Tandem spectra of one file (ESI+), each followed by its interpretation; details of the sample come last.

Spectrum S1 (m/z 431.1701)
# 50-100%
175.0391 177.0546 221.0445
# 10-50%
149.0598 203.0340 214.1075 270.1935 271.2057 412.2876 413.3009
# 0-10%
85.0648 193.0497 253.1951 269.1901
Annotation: Likely formula C23H26O8 ([M+H]+, ion C23H27O8+). Confidence 0.76. Eluted at 5.2 min.
Peak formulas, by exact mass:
  85.0648 C5H9O+
  149.0598 C9H9O2+
  175.0391 C10H7O3+
  177.0546 C10H9O3+
  193.0497 C10H9O4+
  203.0340 C11H7O4+
  221.0445 C11H9O5+
  253.1951 C19H25+
  269.1901 C19H25O+

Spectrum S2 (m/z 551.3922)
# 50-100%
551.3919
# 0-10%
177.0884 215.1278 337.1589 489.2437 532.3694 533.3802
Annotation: Best ion formula, uncertain: C30H56NaO7+. A better scan would help confirm this. Eluted at 5.3 min.

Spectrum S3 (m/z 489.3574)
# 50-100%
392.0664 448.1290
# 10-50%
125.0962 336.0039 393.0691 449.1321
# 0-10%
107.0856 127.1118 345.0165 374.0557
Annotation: The ion is C30H49O5+. A better scan would help confirm this. Much of the strong signal is not assigned to this ion. Eluted at 5.3 min.

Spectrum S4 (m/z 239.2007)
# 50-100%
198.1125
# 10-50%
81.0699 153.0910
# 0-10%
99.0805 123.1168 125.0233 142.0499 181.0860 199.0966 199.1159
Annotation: Likely formula C15H26O2 ([M+H]+, ion C15H27O2+). Much of the strong signal is not assigned to this ion. Eluted at 5.3 min.

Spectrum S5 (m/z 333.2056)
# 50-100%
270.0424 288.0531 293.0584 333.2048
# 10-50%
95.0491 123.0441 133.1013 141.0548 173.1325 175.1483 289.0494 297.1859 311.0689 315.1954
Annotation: Likely formula C20H28O4 ([M+H]+, ion C20H29O4+). Eluted at 5.3 min.

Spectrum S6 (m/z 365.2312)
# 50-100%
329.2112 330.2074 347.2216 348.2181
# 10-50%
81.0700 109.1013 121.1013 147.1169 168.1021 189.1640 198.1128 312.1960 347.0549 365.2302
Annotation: Best ion formula, uncertain: C21H33O5+. Confidence 0.68. Eluted at 5.3 min.
Peak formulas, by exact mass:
  81.0700 C6H9+
  109.1013 C8H13+
  121.1013 C9H13+
  147.1169 C11H15+
  189.1640 C14H21+
  329.2112 C21H29O3+
  347.2216 C21H31O4+
  365.2302 C21H33O5+ (precursor)

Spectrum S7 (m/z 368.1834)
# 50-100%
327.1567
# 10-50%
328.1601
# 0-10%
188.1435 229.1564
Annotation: Best ion formula, uncertain: C20H27NNaO4+. Confidence 0.57. Eluted at 5.3 min.
Peak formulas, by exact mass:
  188.1435 C13H18N+
  229.1564 C14H22NaO+
  327.1567 C18H24NaO4+

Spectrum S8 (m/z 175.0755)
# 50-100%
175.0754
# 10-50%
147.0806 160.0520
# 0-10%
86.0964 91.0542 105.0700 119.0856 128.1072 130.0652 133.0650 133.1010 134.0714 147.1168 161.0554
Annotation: Neutral losses: CO to 147.0806. Low-mass fragments fit 134.0714 C7H8N3+, 130.0652 C9H8N+, 128.1072 C7H14NO+, 119.0856 C9H11+, 105.0700 C8H9+, 91.0542 C7H7+, 86.0964 C5H12N+. Eluted at 5.4 min.

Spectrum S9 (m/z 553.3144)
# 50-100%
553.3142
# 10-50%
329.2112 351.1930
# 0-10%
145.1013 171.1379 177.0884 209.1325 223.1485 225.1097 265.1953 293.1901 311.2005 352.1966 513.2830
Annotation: Ranked ion formulas (unconfirmed): C31H46NaO7+ 0.20. Low-mass fragments fit 171.1379 C10H19O2+, 145.1013 C11H13+. Eluted at 5.4 min.

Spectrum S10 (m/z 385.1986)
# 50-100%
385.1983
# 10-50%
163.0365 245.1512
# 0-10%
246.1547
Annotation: Likely formula C21H30O5 ([M+Na]+, ion C21H30NaO5+). Confidence 0.72. Eluted at 5.4 min.
Candidates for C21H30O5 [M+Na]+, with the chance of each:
  Talarolutin A, CC1CC(=O)C2=C(O1)OC1(C)CCC3C(C)(C)C(O)CC(=O)C3(C)C1C2 6%
  CC1CC(=O)C2=C(O1)OC1(C)CCC3(O)C(C)(C)CCC(=O)C3(C)C1C2 4%
  other 90%
Peak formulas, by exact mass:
  163.0365 C7H8NaO3+
  245.1512 C14H22NaO2+
  385.1983 C21H30NaO5+ (precursor)

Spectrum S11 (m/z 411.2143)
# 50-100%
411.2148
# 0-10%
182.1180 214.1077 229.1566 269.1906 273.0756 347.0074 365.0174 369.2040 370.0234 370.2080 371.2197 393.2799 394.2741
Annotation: The ion is C23H32NaO5+. A better scan would help confirm this. Eluted at 5.4 min.

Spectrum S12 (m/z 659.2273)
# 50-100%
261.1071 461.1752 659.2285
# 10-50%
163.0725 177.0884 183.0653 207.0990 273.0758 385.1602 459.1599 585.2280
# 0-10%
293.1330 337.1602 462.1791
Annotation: Neutral losses: C2H2O3 to 585.2280. Eluted at 5.4 min.

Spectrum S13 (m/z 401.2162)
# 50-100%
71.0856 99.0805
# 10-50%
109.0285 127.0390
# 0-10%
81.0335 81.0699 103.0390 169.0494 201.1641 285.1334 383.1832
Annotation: Likely formula C20H32O8 ([M+H]+, ion C20H33O8+). Confidence 0.72. Eluted at 5.4 min.
Peak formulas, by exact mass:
  71.0856 C5H11+
  81.0335 C5H5O+
  81.0699 C6H9+
  99.0805 C6H11O+
  103.0390 C4H7O3+
  109.0285 C6H5O2+
  127.0390 C6H7O3+
  169.0494 C8H9O4+
  201.1641 C15H21+
  285.1334 C14H21O6+

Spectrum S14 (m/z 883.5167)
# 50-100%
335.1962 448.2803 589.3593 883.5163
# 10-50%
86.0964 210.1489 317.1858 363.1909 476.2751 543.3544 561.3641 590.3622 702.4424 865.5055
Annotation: Neutral losses: H2O to 865.5055. Low-mass fragments fit 86.0964 C5H12N+. Often a marker: 86.0964 (leucine or isoleucine immonium); isomers are possible. Eluted at 5.4 min.

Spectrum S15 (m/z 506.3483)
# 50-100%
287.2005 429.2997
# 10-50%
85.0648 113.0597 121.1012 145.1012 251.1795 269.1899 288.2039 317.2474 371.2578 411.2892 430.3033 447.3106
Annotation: Likely formula C29H44O6 ([M+NH4]+, ion C29H48NO6+). Confidence 0.81. Eluted at 5.5 min.
Candidates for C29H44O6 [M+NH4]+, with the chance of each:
  CC(=O)OC1CC(C)COC12OC1CC3C4CC(=O)C5CC(O)CCC5(C)C4CCC3(C)C1C2C 16%
  other 84%
Peak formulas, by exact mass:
  85.0648 C5H9O+
  113.0597 C6H9O2+
  121.1012 C9H13+
  145.1012 C11H13+
  251.1795 C19H23+
  269.1899 C19H25O+
  287.2005 C19H27O2+
  317.2474 C21H33O2+
  371.2578 C24H35O3+
  411.2892 C27H39O3+
  429.2997 C27H41O4+
  447.3106 C27H43O5+

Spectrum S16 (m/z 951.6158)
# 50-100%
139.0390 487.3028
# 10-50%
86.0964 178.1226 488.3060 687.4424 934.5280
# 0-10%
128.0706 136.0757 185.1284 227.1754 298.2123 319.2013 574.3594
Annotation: Low-mass fragments fit 139.0390 C7H7O3+, 136.0757 C8H10NO+, 128.0706 C6H10NO2+, 86.0964 C5H12N+. Eluted at 5.5 min.

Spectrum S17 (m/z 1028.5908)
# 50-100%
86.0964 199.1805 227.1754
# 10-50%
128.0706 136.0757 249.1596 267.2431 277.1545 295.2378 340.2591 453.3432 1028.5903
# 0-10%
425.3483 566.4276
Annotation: Low-mass fragments fit 136.0757 C8H10NO+, 128.0706 C6H10NO2+, 86.0964 C5H12N+. Often a marker: 136.0757 (tyrosine immonium), 86.0964 (leucine or isoleucine immonium); isomers are possible. Eluted at 5.5 min.

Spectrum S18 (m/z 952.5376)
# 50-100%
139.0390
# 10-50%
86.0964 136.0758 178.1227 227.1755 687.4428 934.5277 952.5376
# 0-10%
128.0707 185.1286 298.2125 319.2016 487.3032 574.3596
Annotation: Neutral losses: H2O to 934.5277. Low-mass fragments fit 139.0390 C7H7O3+, 136.0758 C8H10NO+, 128.0707 C6H10NO2+, 86.0964 C5H12N+. Often a marker: 86.0964 (leucine or isoleucine immonium); isomers are possible. Eluted at 5.5 min.

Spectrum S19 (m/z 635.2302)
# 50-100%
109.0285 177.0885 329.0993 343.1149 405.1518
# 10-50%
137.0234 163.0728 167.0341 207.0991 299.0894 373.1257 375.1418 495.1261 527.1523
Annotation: Low-mass fragments fit 109.0285 C6H5O2+. Eluted at 5.5 min.

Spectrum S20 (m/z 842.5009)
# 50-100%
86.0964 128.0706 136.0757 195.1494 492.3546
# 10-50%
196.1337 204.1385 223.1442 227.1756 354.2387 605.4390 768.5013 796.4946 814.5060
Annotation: Neutral losses: CO to 814.5060, CH2O2 to 796.4946, C2H2O3 to 768.5013. Low-mass fragments fit 136.0757 C8H10NO+, 128.0706 C6H10NO2+, 86.0964 C5H12N+. Often a marker: 136.0757 (tyrosine immonium), 86.0964 (leucine or isoleucine immonium); isomers are possible. Eluted at 5.5 min.

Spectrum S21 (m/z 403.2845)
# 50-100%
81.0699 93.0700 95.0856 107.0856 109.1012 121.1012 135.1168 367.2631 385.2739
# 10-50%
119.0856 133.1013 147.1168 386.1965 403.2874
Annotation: [M+H]+ of C25H38O4; best candidate, uncertain: terpestacin, CC1=CCC2(C)C(=O)C(O)=C(C(C)CO)C2CC=C(C)C(O)CCC(C)=CCC1. Confidence 0.51. Eluted at 5.6 min.
Candidates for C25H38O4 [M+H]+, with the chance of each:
  terpestacin, CC1=CCC2(C)C(=O)C(O)=C(C(C)CO)C2CC=C(C)C(O)CCC(C)=CCC1 51%
  other 49%
Peak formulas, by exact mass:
  81.0699 C6H9+
  93.0700 C7H9+
  95.0856 C7H11+
  107.0856 C8H11+
  109.1012 C8H13+
  119.0856 C9H11+
  121.1012 C9H13+
  133.1013 C10H13+
  135.1168 C10H15+
  147.1168 C11H15+
  367.2631 C25H35O2+
  385.2739 C25H37O3+
  403.2874 C25H39O4+ (precursor)

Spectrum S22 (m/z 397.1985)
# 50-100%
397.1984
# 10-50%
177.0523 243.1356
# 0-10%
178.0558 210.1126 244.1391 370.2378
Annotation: Likely formula C22H30O5 ([M+Na]+, ion C22H30NaO5+). Confidence 0.86. Eluted at 5.6 min.
Peak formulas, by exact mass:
  177.0523 C8H10NaO3+
  243.1356 C14H20NaO2+
  397.1984 C22H30NaO5+ (precursor)

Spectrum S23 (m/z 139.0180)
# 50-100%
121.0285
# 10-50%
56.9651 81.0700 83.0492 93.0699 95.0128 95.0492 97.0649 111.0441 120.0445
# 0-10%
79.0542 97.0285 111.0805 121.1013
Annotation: Probably not a sample metabolite as such: calcium adduct ion, CaC4H7N2O+. A better scan would help confirm this. Confidence 0.77. Eluted at 5.6 min.

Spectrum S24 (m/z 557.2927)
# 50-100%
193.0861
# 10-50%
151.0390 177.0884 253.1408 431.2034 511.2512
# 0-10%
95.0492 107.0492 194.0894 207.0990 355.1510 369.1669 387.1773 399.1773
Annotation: Neutral losses: C2H6O to 511.2512. Low-mass fragments fit 107.0492 C7H7O+, 95.0492 C6H7O+. Eluted at 5.6 min.

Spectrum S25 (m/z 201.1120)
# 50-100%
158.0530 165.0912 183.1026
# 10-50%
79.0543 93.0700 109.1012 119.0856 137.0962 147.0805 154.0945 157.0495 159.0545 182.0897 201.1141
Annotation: Likely formula C10H16O4 ([M+H]+, ion C10H17O4+). Confidence 0.93. Eluted at 5.6 min.
Peak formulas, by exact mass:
  79.0543 C6H7+
  93.0700 C7H9+
  109.1012 C8H13+
  119.0856 C9H11+
  137.0962 C9H13O+
  147.0805 C10H11O+
  157.0495 C7H9O4+
  165.0912 C10H13O2+
  183.1026 C10H15O3+
  201.1141 C10H17O4+ (precursor)

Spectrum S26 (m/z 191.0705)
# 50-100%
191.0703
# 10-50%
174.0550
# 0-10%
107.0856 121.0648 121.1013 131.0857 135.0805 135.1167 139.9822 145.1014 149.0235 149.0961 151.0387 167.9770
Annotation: Probably not a sample metabolite as such: calcium adduct ion, CaC5H15N2O3+. Confidence 0.57. Eluted at 5.6 min.

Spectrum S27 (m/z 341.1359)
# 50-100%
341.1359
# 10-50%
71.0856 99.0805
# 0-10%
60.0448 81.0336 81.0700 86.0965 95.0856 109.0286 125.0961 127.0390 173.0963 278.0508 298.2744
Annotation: Ranked ion formulas (unconfirmed): C18H22NaO5+ 0.13. Low-mass fragments fit 127.0390 C6H7O3+, 125.0961 C8H13O+, 109.0286 C6H5O2+, 99.0805 C6H11O+, 95.0856 C7H11+, 86.0965 C5H12N+, 81.0700 C6H9+, 81.0336 C5H5O+, 71.0856 C5H11+, 60.0448 C2H6NO+. Eluted at 5.6 min.

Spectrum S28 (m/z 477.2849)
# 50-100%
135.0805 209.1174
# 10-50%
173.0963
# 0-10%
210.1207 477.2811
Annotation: Likely CCCCOCCOCC(O)COc1ccc(C(C)(C)c2ccc(OCC(O)CO)cc2)cc1 (C27H40O7, [M+H]+). Class: Benzene and substituted derivatives. Confidence 0.74. Eluted at 5.6 min.
Candidates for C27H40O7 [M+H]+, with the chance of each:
  CCCCOCCOCC(O)COc1ccc(C(C)(C)c2ccc(OCC(O)CO)cc2)cc1 74%
  other 26%
Peak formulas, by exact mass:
  135.0805 C9H11O+
  173.0963 C12H13O+
  209.1174 C12H17O3+ (*C(C)(C)c1ccc(OCC(O)CO)cc1)
  477.2811 C27H41O7+ (precursor)

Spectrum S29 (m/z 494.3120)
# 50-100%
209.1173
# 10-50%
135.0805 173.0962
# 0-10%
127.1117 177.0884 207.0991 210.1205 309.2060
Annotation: Likely CCCCOCCOCC(O)COc1ccc(C(C)(C)c2ccc(OCC(O)CO)cc2)cc1 (C27H40O7, [M+NH4]+). Class: Benzene and substituted derivatives. Confidence 0.76. Eluted at 5.7 min.
Candidates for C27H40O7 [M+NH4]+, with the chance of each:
  CCCCOCCOCC(O)COc1ccc(C(C)(C)c2ccc(OCC(O)CO)cc2)cc1 76%
  other 24%
Peak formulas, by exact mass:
  127.1117 C8H15O+
  135.0805 C9H11O+
  173.0962 C12H13O+
  209.1173 C12H17O3+ (*C(C)(C)c1ccc(OCC(O)CO)cc1)
  309.2060 C18H29O4+

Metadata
Species: Alternaria
MS platform: Q Exactive
Sample: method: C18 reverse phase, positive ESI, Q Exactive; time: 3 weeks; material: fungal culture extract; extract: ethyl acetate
Project: Chemical and Genetic Fungal Diversity
Repository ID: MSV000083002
